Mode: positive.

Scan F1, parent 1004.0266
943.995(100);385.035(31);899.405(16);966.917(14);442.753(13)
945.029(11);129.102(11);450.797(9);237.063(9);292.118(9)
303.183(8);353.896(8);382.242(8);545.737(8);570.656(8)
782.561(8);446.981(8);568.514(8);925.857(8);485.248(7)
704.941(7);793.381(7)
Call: No annotation. Eluted at 7.7 min.

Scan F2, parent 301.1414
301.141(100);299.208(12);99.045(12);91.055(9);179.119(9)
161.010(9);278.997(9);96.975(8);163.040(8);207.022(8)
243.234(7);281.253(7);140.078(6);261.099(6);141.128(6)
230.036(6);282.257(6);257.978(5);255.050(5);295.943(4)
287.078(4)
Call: Best ion formula, uncertain: C16H22NaO4+. This scan alone may not settle the call. Eluted at 7.9 min.

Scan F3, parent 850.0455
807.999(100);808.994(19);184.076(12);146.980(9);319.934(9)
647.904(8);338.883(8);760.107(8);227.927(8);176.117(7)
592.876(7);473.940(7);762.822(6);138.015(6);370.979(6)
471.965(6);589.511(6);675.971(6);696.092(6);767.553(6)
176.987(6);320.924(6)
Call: Precursor loses C3H6 to 807.999. Eluted at 8.1 min.

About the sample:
Organism or sample type: Homo sapiens
Instrument: maXis 4G
Preparation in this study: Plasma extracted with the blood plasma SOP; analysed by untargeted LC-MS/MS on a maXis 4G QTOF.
Material: blood plasma
Clinical group: liver cirrhosis
Study: Nobel twin study blood plasma
Keywords: blood, serum, twins, NAFLD, Cirrhosis
